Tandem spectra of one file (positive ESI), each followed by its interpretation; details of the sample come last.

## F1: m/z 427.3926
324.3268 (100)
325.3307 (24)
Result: [M+H]+ of C25H50N2O3; a weak lead is carboxymethyl-dimethyl-[3-(octadecanoylamino)propyl]azanium, CCCCCCCCCCCCCCCCCC(=O)NCCC[N+](C)(C)CC(=O)[O-] or something close to it. Estimated probability 0.69. tR 8.3 min.
Chance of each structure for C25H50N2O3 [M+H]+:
  0.69 carboxymethyl-dimethyl-[3-(octadecanoylamino)propyl]azanium, CCCCCCCCCCCCCCCCCC(=O)NCCC[N+](C)(C)CC(=O)[O-]
  0.06 CC(C)CCCCCCCCCCCCCCC(=O)NCCC[N+](C)(C)CC(=O)[O-]
  0.25 none of these
Annotated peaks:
  324.3268: C21H42NO+

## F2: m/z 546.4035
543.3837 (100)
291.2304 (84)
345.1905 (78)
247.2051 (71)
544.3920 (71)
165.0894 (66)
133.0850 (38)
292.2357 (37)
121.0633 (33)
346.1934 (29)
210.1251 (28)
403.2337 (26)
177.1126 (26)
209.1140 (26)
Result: C29H56NO8+; most likely C29H52O8 as [M+NH4]+. No structure assigned. A better scan would help confirm this. Estimated probability 0.91. tR 8.2 min.
Chance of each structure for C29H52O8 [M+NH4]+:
  0.19 CCCCCCCCCc1ccc(OCCOCCOCCOCCOCCOCCOCCO)cc1
  0.15 CCCCCCC(C)(C)c1ccc(OCCOCCOCCOCCOCCOCCOCCO)cc1
  0.66 none of these
Annotated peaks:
  403.2337: C20H35O8+
  345.1905: C17H29O7+
  291.2304: C19H31O2+
  247.2051: C17H27O+
  165.0894: C10H13O2+
  121.0633: C8H9O+

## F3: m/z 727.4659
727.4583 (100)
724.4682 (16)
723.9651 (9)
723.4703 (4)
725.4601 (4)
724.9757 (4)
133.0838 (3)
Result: Best ion formula, uncertain: C37H68NaO12+. This ion alone may not settle the call. tR 8.1 min.

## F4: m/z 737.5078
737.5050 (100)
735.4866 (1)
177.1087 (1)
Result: Best ion formula, uncertain: C36H74NaO13+. This ion alone may not settle the call. tR 8.3 min.

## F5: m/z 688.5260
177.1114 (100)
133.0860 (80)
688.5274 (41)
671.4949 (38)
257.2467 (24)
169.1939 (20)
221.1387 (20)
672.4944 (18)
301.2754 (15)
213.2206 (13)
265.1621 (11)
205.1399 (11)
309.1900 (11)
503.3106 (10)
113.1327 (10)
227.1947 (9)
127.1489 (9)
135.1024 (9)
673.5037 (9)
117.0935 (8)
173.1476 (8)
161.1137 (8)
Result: [M+NH4]+ of C34H70O12; a weak lead is CCCCCCCCCCCCOCCOCCOCCOCCOCCOCCOCCOCCOCCOCCOCCO or something close to it. Class: Organooxygen compounds. Estimated probability 0.60. tR 8.3 min.
Chance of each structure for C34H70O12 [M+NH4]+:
  0.60 CCCCCCCCCCCCOCCOCCOCCOCCOCCOCCOCCOCCOCCOCCOCCO
  0.40 none of these
Annotated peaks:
  688.5274: precursor
  672.4944: C33H70NO12+
  671.4949: C34H71O12+
  503.3106: C22H47O12+
  309.1900: C14H29O7+
  301.2754: C18H37O3+
  265.1621: C12H25O6+
  257.2467: C16H33O2+
  221.1387: C10H21O5+
  213.2206: C14H29O+
  169.1939: C12H25+
  135.1024: C6H15O3+
  127.1489: C9H19+
  113.1327: C8H17+

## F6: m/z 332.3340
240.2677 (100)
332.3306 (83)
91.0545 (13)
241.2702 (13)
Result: [M]+ of C23H42N; a weak lead is Benzyl-dimethyl-tetradecylammonium, CCCCCCCCCCCCCC[N+](C)(C)Cc1ccccc1 or something close to it. Estimated probability 0.65. tR 8.2 min.
Chance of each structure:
  0.36 Benzyl-dimethyl-tetradecylammonium, CCCCCCCCCCCCCC[N+](C)(C)Cc1ccccc1 as [M]+
  0.03 N-benzylhexadecan-1-amine, CCCCCCCCCCCCCCCCNCc1ccccc1 as [M+H]+
  0.61 none of these
Annotated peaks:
  332.3306: precursor
  240.2677: C16H34N+
  91.0545: C7H7+

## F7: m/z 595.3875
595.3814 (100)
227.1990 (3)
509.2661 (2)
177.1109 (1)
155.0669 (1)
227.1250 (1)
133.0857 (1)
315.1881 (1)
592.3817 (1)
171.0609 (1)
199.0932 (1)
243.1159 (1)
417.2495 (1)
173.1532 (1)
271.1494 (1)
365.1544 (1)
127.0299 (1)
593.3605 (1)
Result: Best ion formula, uncertain: C33H55O9+. A better scan would help confirm this. Estimated probability 0.84. tR 8.1 min.
Chance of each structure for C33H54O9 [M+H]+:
  0.16 CC(C)CCC(O)C(C)C1C(OC2OC(CO)C(O)C(O)C2O)CC2C3CC=C4CC(O)CCC4(C)C3CC(=O)C21C
  0.84 none of these
Annotated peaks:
  595.3814: precursor
  417.2495: C21H37O8+
  271.1494: C21H19+
  243.1159: C19H15+
  227.1990: C14H27O2+
  227.1250: C12H19O4+
  173.1532: C10H21O2+

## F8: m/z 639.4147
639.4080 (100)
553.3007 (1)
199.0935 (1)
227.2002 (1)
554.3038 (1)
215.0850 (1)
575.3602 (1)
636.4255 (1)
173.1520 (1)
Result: [M+Na]+ of C33H60O10, probably Nonoxynol-9, CCCCCCCCCc1ccc(OCCOCCOCCOCCOCCOCCOCCOCCOCCO)cc1. A better scan would help confirm this. Estimated probability 0.72. tR 8.1 min.
Chance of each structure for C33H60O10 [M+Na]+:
  0.72 Nonoxynol-9, CCCCCCCCCc1ccc(OCCOCCOCCOCCOCCOCCOCCOCCOCCO)cc1
  0.28 none of these
Annotated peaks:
  639.4080: precursor
  553.3007: C27H46NaO10+
  227.2002: C14H27O2+
  199.0935: C8H16NaO4+
  173.1520: C10H21O2+

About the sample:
Species named by the depositors: Homo sapiens
MS platform: maXis
Health: no asthma
Material: child mattress dust
Data set: Mattress Dust
